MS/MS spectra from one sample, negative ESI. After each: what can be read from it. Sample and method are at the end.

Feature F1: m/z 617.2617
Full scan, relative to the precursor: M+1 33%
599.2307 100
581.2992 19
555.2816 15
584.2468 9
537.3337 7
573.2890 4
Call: No confident match or formula. Retention time: 55.3 min. CE 35.

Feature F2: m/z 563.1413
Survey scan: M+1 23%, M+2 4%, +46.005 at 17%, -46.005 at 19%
269.0812 100 C16H13O4-
431.1821 16
313.1910 4
443.1041 4
516.9938 3
Call: Tentative composition C26H27O14-. Another ion of the same compound would help confirm this. (p = 0.61). Retention time: 55.5 min. CE 35.

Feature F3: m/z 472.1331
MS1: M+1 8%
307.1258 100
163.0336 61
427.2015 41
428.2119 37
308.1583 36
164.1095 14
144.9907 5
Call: Tentative composition C24H23O10-. The selected precursor is its M+1 isotope peak. Retention time: 56.1 min. CE 35.

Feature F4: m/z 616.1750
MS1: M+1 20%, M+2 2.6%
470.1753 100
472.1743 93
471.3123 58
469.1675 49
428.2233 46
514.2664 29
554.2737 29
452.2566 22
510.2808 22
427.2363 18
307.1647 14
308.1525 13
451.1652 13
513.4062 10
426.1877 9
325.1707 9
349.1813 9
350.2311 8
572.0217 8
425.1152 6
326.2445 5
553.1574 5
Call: Ion formula C30H31O14-; adduct and structure open. The selected precursor is its M+1 isotope peak. Retention time: 56.5 min. CE 35.

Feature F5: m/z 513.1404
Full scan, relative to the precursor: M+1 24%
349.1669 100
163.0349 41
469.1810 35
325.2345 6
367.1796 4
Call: Ion formula C26H25O11-; adduct and structure open. A better scan would help confirm this. Much of the strong signal is not assigned to this ion. Retention time: 57.1 min. CE 35.

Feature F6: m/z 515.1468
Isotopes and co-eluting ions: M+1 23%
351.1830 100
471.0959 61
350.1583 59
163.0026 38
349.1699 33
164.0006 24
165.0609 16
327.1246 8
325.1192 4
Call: Tentative composition C26H25O11-. The selected precursor is its M+2 isotope peak. Retention time: 57.2 min. CE 35.

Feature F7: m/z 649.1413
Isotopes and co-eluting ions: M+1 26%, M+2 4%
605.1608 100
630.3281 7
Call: Formula candidates: C21H35N2O17P2-, score 0.52. If right, neutral C21H36N2O17P2, [M-H]-. Retention time: 59.1 min. CE 35.

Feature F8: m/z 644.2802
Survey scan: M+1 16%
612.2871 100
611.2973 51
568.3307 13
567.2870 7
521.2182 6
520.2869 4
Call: Tentative composition C35H39N4O8-. The selected precursor is its M+1 isotope peak. Retention time: 60.8 min. CE 35.

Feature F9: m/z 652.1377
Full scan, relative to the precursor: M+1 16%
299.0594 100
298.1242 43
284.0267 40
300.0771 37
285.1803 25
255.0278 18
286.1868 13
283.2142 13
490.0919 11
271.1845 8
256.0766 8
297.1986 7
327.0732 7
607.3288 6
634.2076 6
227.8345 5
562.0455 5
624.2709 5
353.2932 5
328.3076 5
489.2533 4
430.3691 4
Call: Tentative composition C32H27O15-. The selected precursor is its M+1 isotope peak. Retention time: 61.3 min. CE 35.

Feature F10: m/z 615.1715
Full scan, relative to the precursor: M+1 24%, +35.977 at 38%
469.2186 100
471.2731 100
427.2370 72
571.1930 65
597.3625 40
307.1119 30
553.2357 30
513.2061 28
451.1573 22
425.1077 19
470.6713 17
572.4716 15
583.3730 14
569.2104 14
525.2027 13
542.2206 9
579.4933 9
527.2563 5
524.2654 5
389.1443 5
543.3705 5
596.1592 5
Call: Formula candidates: C22H37N2O14P2-, score 0.09. Retention time: 62.5 min. CE 35.

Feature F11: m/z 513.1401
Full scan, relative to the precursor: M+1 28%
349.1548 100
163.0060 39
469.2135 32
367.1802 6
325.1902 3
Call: Ion formula C26H25O11-; adduct and structure open. A better scan would help confirm this. Much of the strong signal is not assigned to this ion. Retention time: 62.8 min. CE 35.

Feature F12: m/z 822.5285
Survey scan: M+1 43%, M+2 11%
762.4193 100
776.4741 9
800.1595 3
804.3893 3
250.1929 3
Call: Tentative composition C45H77NO10P-. Much of the strong signal is not assigned to this ion. Retention time: 68.8 min. CE 35.

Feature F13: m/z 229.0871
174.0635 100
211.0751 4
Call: Tentative composition C14H13O3-. Much of the strong signal is not assigned to this ion. Retention time: 68.8 min. CE 35.

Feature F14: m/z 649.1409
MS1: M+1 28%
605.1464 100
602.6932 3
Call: Tentative composition C29H29O17-. A better scan would help confirm this. Retention time: 69.0 min. CE 35.

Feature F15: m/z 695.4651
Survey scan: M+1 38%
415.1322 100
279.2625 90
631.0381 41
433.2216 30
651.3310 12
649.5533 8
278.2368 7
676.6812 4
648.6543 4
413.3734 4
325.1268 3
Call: Tentative composition C39H68O8P-. A better scan would help confirm this. Much of the strong signal is not assigned to this ion. Retention time: 71.0 min. CE 35.

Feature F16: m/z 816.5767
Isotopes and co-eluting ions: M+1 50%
756.5334 100 C42H77O9P-•
561.3777 8 C26H58O10P-
798.3483 7
591.4294 4 C35H59O7-
537.4583 4
769.9114 4
772.5964 4
794.5588 4
650.9388 3
623.3778 3
Call: Tentative composition C44H83NO10P-. Likely class: Glycerophospholipids. (p = 0.71). Retention time: 71.2 min. CE 35.

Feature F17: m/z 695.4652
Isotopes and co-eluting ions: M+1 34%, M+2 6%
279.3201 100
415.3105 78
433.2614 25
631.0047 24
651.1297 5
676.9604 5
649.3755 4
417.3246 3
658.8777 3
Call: Tentative composition C39H68O8P-. A better scan would help confirm this. Much of the strong signal is not assigned to this ion. Retention time: 71.9 min. CE 35.

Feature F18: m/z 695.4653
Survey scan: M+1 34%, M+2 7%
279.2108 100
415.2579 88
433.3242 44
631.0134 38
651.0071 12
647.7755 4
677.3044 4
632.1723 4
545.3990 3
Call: Formula candidates: C41H63N2O7-, score 0.10. Retention time: 72.5 min. CE 35.

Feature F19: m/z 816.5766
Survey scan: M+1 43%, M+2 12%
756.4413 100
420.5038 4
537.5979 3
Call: Tentative composition C44H83NO10P-. Much of the strong signal is not assigned to this ion. Retention time: 73.0 min. CE 35.

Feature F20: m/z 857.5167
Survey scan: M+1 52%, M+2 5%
577.3512 100 C29H54O9P-
279.2433 96
415.1478 54
595.3204 32
839.5385 18
809.5286 10
579.3559 10
695.4193 9
413.3690 7
241.0446 7
277.0764 7
573.4914 5 C37H65O4-
793.0035 5
538.1616 4
811.4868 4
813.6609 4
526.3857 4
578.3452 4
753.1789 4
471.3925 3
297.1087 3
Call: Tentative composition C45H78O13P-. A better scan would help confirm this. (p = 0.72). Retention time: 73.0 min. CE 35.

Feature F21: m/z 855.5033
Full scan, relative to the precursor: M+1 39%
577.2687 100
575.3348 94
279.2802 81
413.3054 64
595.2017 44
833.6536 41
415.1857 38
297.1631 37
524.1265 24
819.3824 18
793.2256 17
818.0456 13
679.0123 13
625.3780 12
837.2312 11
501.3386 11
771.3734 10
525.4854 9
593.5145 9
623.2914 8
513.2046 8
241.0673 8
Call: Tentative composition C45H76O13P-. A better scan would help confirm this. Retention time: 73.1 min. CE 35.

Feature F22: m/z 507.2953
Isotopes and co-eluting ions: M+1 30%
433.2599 100 C25H37O6- (loss of C3H6O2)
415.2876 49
279.2682 11 C19H35O-
145.0399 7
Call: Tentative composition C28H43O8-. (p = 0.88). Retention time: 73.5 min. CE 35.

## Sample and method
Listed for the study as a whole: Petroselinum crispum, blank sample
MS platform: LTQ-FT (Thermo Fisher Scientific)
Sample metadata: tissue: shoot; organism: Petroselinum crispum; cultivar: Paramount
Dataset: LC-MS analysis of parsley
Repository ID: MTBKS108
